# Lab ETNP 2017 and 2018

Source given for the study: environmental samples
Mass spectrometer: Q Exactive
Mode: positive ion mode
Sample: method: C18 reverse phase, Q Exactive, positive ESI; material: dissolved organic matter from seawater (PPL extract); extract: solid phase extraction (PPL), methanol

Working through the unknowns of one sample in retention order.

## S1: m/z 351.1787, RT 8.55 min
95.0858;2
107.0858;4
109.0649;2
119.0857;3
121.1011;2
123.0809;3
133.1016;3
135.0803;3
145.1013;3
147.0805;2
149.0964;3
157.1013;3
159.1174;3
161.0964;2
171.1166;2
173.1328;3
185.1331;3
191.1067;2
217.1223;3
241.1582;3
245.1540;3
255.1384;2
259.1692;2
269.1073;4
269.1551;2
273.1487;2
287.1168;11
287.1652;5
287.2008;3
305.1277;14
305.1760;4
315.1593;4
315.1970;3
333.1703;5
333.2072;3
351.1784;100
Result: By mass alone: 173.1328 C13H17+, 171.1166 C13H15+, 159.1174 C12H15+, 157.1013 C12H13+, 149.0964 C10H13O+, 145.1013 C11H13+, 135.0803 C9H11O+, 133.1016 C10H13+, 123.0809 C8H11O+, 121.1011 C9H13+, 119.0857 C9H11+, 109.0649 C7H9O+, 107.0858 C8H11+, 95.0858 C7H11+.

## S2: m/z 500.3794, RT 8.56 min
87.0440;2
89.0600;2
97.0652;4
99.0806;6 C6H11O+
101.0964;4
105.0702;2
115.0757;13 C6H11O2+
117.0911;100 C6H13O2+
145.1008;2
175.1331;42 C9H19O3+
189.1277;2
233.1754;16 C12H25O4+
251.1867;2
261.1109;9
262.1133;7
291.2171;4
447.3491;4
483.3550;6 C24H51O9+ (NH3 lost)
Result: [M+NH4]+ of C24H50O9, probably PPG (8), CC(O)COC(C)COC(C)COC(C)COC(C)COC(C)COC(C)COC(C)CO. Likely class: Organooxygen compounds.
Ranked candidates for C24H50O9 [M+NH4]+: PPG (8), CC(O)COC(C)COC(C)COC(C)COC(C)COC(C)COC(C)COC(C)CO (0.76); OCCCOCCCOCCCOCCCOCCCOCCCOCCCOCCCO (0.05); CC(O)COC(C)COC(C)COC(C)COCC(C)OCC(C)OCC(C)OCC(C)O (0.04); none of these (0.15)

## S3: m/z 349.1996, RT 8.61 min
93.0698;3 C7H9+
95.0494;4 C6H7O+
95.0857;3 C7H11+
105.0701;3 C8H9+
107.0855;3 C8H11+
109.0650;3 C7H9O+
109.1013;3 C8H13+
119.0858;4 C9H11+
121.1014;3 C9H13+
133.1014;3 C10H13+
145.1012;3 C11H13+
149.0965;3 C10H13O+
157.1009;3 C12H13+ (C8H16O5 lost)
159.1168;3 C12H15+ (C8H14O5 lost)
161.0965;3 C11H13O+ (C9H16O4 lost)
171.1170;5 C13H15+ (C7H14O5 lost)
173.0967;3 C12H13O+ (C8H16O4 lost)
175.1120;3 C12H15O+ (C8H14O4 lost)
197.1323;3 C15H17+ (C5H12O5 lost)
215.1431;3 C15H19O+ (C5H10O4 lost)
229.1226;3 C15H17O2+ (C5H12O3 lost)
234.0862;5
243.1389;5 C16H19O2+ (C4H10O3 lost)
257.1541;4 C17H21O2+ (C3H8O3 lost)
271.1704;3 C18H23O2+ (C2H6O3 lost)
285.1490;5 C18H21O3+ (C2H8O2 lost)
285.1852;6 C19H25O2+ (CH2O2 + H2O lost)
289.1486;4
289.1771;4
303.1594;5 C18H23O4+ (C2H6O lost)
303.1957;5 C19H27O3+ (CH2O2 lost)
313.1437;3
313.1804;4 C20H25O3+ (2 H2O lost)
331.1536;7
331.1909;10 C20H27O4+ (H2O lost)
349.1999;100 precursor
Result: Ion C20H29O5+, likely [M+H]+ of C20H28O5; structure open.

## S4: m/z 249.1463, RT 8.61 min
81.0702;2 C6H9+ (C7H13NaO3 lost)
93.0700;4 C7H9+ (C6H13NaO3 lost)
95.0493;3 C6H7O+ (C7H15NaO2 lost)
95.0858;2 C7H11+ (C6H11NaO3 lost)
105.0700;3 C8H9+ (C5H13NaO3 lost)
107.0857;4 C8H11+ (C5H11NaO3 lost)
109.0648;3 C7H9O+ (C6H13NaO2 lost)
119.0857;10 C9H11+ (C4H11NaO3 lost)
121.1011;4 C9H13+ (C4H9NaO3 lost)
133.1012;4 C10H13+ (C3H9NaO3 lost)
137.0600;2 C8H9O2+ (C5H13NaO lost)
143.0856;2 C11H11+ (C2H11NaO3 lost)
145.1013;3 C11H13+ (C2H9NaO3 lost)
147.0803;3 C10H11O+ (C3H11NaO2 lost)
147.1170;4 C11H15+ (C2H7NaO3 lost)
149.0965;3 C10H13O+ (C3H9NaO2 lost)
157.1012;2 C12H13+ (CH9NaO3 lost)
159.1171;3 C12H15+ (CH7NaO3 lost)
161.0962;4 C11H13O+ (C2H9NaO2 lost)
161.1326;3 C12H17+ (CH5NaO3 lost)
165.0913;5 C10H13O2+ (C3H9NaO lost)
171.1170;3 C13H15+ (H7NaO3 lost)
175.0758;3
175.1120;4 C12H15O+ (CH7NaO2 lost)
185.0486;3
185.1326;3
189.0909;5
189.1275;5 C13H17O+ (H5NaO2 lost)
203.0586;5
203.1064;3
203.1433;11
213.1280;2
231.1021;3
231.1381;9
232.0763;4
249.1464;100 precursor
Result: Ion C13H22NaO3+, likely [M+Na]+ of C13H22O3; structure open. Another ion of the same compound would help confirm this.

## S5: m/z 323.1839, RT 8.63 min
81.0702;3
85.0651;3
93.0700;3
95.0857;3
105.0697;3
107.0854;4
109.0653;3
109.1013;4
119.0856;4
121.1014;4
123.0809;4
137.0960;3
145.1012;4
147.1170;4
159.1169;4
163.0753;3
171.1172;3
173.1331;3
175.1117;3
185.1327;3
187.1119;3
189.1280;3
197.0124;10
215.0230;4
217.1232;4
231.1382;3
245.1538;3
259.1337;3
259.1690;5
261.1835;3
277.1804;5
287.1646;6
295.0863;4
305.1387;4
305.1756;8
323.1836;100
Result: Neutral losses: CH2O2 + H2O to 259.1690. By mass alone: 173.1331 C13H17+, 171.1172 C13H15+, 159.1169 C12H15+, 147.1170 C11H15+, 145.1012 C11H13+, 137.0960 C9H13O+, 123.0809 C8H11O+, 121.1014 C9H13+, 119.0856 C9H11+, 109.1013 C8H13+, 109.0653 C7H9O+, 107.0854 C8H11+, 105.0697 C8H9+, 95.0857 C7H11+, 93.0700 C7H9+, 85.0651 C5H9O+, 81.0702 C6H9+.

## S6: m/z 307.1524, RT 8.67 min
81.0700;3 C6H9+
93.0700;3 C7H9+
95.0492;3 C6H7O+
95.0855;5 C7H11+
105.0698;3 C8H9+
107.0856;4 C8H11+
109.0649;3 C7H9O+ (C8H15NaO4 lost)
109.1014;3 C8H13+ (C7H11NaO5 lost)
119.0857;4 C9H11+ (C6H13NaO5 lost)
121.0652;3 C8H9O+ (C7H15NaO4 lost)
121.1014;4 C9H13+ (C6H11NaO5 lost)
123.0805;4 C8H11O+ (C7H13NaO4 lost)
131.0857;3 C10H11+ (C5H13NaO5 lost)
133.1008;4 C10H13+ (C5H11NaO5 lost)
135.0806;3 C9H11O+ (C6H13NaO4 lost)
137.0964;3 C9H13O+ (C6H11NaO4 lost)
145.1011;4 C11H13+ (C4H11NaO5 lost)
149.0955;3 C10H13O+ (C5H11NaO4 lost)
159.1169;4 C12H15+ (C3H9NaO5 lost)
161.0958;3 C11H13O+ (C4H11NaO4 lost)
173.1329;3 C13H17+ (C2H7NaO5 lost)
187.1121;4 C13H15O+ (C2H9NaO4 lost)
187.1485;3 C14H19+ (CH5NaO5 lost)
201.1275;3 C14H17O+ (CH7NaO4 lost)
205.1233;3 C13H17O2+ (C2H7NaO3 lost)
215.1432;3 C15H19O+ (H5NaO4 lost)
243.1388;3
243.1763;3
247.1326;4 C15H19O3+ (H5NaO2 lost)
261.1488;5
261.1852;4
271.1695;5
279.1956;3
289.1441;6
289.1800;15
307.1522;100 precursor
Result: Ion formula probably C15H24NaO5+. Another ion of the same compound would help confirm this.

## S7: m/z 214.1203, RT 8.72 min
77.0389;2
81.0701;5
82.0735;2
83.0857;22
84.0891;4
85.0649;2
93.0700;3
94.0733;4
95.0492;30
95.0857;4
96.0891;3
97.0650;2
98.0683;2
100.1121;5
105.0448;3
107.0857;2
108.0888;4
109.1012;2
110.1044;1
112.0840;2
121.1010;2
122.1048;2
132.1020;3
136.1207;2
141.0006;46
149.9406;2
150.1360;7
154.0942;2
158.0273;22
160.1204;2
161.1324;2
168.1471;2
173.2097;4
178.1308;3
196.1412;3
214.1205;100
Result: The ion is C12H17NNaO+. Another ion of the same compound would help confirm this.

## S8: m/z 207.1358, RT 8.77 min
79.0544;3 C6H7+ (C5H13NaO2 lost)
81.0701;5 C6H9+ (C5H11NaO2 lost)
91.0542;4 C7H7+ (C4H13NaO2 lost)
93.0700;4 C7H9+ (C4H11NaO2 lost)
95.0491;3 C6H7O+ (C5H13NaO lost)
95.0855;4 C7H11+ (C4H9NaO2 lost)
99.0441;5 C5H7O2+ (C6H13Na lost)
105.0700;6 C8H9+ (C3H11NaO2 lost)
107.0856;6 C8H11+ (C3H9NaO2 lost)
109.0649;4 C7H9O+ (C4H11NaO lost)
109.1013;4 C8H13+ (C3H7NaO2 lost)
111.0808;2 C7H11O+ (C4H9NaO lost)
119.0856;11 C9H11+ (C2H9NaO2 lost)
121.1014;4 C9H13+ (C2H7NaO2 lost)
123.0805;4 C8H11O+ (C3H9NaO lost)
123.1166;2 C9H15+ (C2H5NaO2 lost)
133.1013;8 C10H13+ (CH7NaO2 lost)
137.0603;2
137.0962;5 C9H13O+ (C2H7NaO lost)
143.0858;2
145.1009;2
147.0808;4
147.1170;11 C11H15+ (H5NaO2 lost)
149.0963;8
151.1125;2 C10H15O+ (CH5NaO lost)
161.0962;5
161.1328;9
165.0914;3
165.1274;9 C11H17O+ (H3NaO lost)
171.1170;5
179.1067;5
179.1429;4
189.0910;5
189.1276;12
189.1632;3
207.1365;100 precursor
Result: Ion C11H20NaO2+, likely [M+Na]+ of C11H20O2; structure open. Another ion of the same compound would help confirm this.

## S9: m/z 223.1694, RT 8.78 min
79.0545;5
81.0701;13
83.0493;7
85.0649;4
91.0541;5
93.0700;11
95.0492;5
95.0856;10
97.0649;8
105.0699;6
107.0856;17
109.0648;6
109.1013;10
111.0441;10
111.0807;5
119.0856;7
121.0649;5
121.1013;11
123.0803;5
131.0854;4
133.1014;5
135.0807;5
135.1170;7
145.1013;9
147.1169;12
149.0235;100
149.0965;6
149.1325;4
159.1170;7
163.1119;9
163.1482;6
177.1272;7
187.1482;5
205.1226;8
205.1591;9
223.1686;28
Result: Ion C14H23O2+, likely [M+H]+ of C14H22O2; structure open.

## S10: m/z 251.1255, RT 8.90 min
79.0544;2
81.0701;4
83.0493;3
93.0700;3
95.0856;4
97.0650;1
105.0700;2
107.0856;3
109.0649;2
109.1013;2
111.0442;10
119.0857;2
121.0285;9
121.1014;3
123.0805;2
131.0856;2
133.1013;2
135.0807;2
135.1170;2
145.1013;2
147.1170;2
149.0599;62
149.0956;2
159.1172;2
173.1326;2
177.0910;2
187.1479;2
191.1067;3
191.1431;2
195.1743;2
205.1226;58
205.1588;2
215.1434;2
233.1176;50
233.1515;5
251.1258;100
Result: Ion C12H20NaO4+, likely [M+Na]+ of C12H20O4; structure open.

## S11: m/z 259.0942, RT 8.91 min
81.0701;6 C6H9+ (C7H7NaO4 lost)
83.0857;4 C6H11+ (C7H5NaO4 lost)
89.0599;3 C4H9O2+ (C9H7NaO2 lost)
91.0544;6 C7H7+ (C6H9NaO4 lost)
93.0700;4 C7H9+ (C6H7NaO4 lost)
95.0857;5 C7H11+ (C6H5NaO4 lost)
97.1012;6 C7H13+ (C6H3NaO4 lost)
99.0443;6 C5H7O2+ (C8H9NaO2 lost)
105.0699;3 C8H9+ (C5H7NaO4 lost)
107.0856;10 C8H11+ (C5H5NaO4 lost)
111.0806;3 C7H11O+ (C6H5NaO3 lost)
119.0857;5 C9H11+ (C4H5NaO4 lost)
121.1012;14 C9H13+ (C4H3NaO4 lost)
125.0962;9 C8H13O+ (C5H3NaO3 lost)
131.0857;20 C10H11+ (C3H5NaO4 lost)
133.1012;6 C10H13+ (C3H3NaO4 lost)
135.1171;2 C10H15+ (C3HNaO4 lost)
139.0754;2 C8H11O2+ (C5H5NaO2 lost)
139.1118;7 C9H15O+ (C4HNaO3 lost)
145.1014;2 C11H13+ (C2H3NaO4 lost)
149.0963;18 C10H13O+ (C3H3NaO3 lost)
153.0911;19 C9H13O2+ (C4H3NaO2 lost)
159.1164;2
167.0704;2 C9H11O3+ (C4H5NaO lost)
167.1069;15 C10H15O2+ (C3HNaO2 lost)
171.1168;3
177.0914;3 C11H13O2+ (C2H3NaO2 lost)
181.1226;7
195.1018;30 C11H15O3+ (C2HNaO lost)
199.1120;2
203.1071;6
213.1121;27
224.1731;6
227.1278;6
241.1985;3
259.0945;100 precursor
Result: Ion C13H16NaO4+, likely [M+Na]+ of C13H16O4; structure open. This scan alone may not settle the call.

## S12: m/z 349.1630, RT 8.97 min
81.0700;3
93.0701;3
95.0856;3
107.0858;4 C8H11+
109.0650;4
109.1012;3
119.0861;4 C9H11+
121.0650;3
121.1018;4 C9H13+
123.0805;3
133.1011;3
135.0805;3
137.0589;4
145.1011;4 C11H13+
147.1169;3
157.1010;4
159.1168;3
161.0964;3
171.1168;4
173.0960;3
173.1326;3
175.1116;3
235.0945;100 C11H16NaO4+ (C6H10O2 lost)
243.1382;3
257.1539;4
271.1342;3
271.1694;3
285.1491;3
285.1856;6
296.2309;4
303.1594;4
303.1958;4
313.1802;5
331.1536;6
331.1917;6
349.1621;46 precursor
Result: Ion formula probably C17H26NaO6+.

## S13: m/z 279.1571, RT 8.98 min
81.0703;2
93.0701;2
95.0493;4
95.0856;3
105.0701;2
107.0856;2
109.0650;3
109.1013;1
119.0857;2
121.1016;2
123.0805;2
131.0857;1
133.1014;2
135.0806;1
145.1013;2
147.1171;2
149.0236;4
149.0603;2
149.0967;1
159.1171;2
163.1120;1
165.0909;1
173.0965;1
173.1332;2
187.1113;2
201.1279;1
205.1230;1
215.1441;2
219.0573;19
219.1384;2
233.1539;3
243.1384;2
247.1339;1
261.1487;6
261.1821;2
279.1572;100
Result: The ion is C14H24NaO4+. Another ion of the same compound would help confirm this.

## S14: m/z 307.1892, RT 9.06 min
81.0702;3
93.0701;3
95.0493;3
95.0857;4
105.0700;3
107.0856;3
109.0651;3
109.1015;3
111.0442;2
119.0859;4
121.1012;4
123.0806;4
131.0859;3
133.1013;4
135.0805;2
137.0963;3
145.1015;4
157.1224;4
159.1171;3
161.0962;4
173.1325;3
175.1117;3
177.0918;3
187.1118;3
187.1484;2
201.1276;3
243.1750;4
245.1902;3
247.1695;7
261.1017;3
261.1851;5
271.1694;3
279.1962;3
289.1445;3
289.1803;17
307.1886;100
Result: By mass alone: 173.1325 C13H17+, 159.1171 C12H15+, 157.1224 C9H17O2+, 145.1015 C11H13+, 137.0963 C9H13O+, 135.0805 C9H11O+, 133.1013 C10H13+, 131.0859 C10H11+, 123.0806 C8H11O+, 121.1012 C9H13+, 119.0859 C9H11+, 111.0442 C6H7O2+, 109.1015 C8H13+, 109.0651 C7H9O+, 107.0856 C8H11+, 105.0700 C8H9+, 95.0857 C7H11+, 95.0493 C6H7O+, 93.0701 C7H9+, 81.0702 C6H9+.

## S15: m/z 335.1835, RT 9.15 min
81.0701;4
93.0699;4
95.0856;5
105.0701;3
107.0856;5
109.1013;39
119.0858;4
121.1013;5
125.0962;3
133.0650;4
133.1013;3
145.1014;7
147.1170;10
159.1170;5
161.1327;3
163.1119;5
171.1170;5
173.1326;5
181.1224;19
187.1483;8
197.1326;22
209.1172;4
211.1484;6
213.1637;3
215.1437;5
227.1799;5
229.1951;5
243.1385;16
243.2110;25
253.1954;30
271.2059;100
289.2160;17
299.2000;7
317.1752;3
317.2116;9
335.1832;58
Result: Ion formula probably C17H28NaO5+. This scan alone may not settle the call.
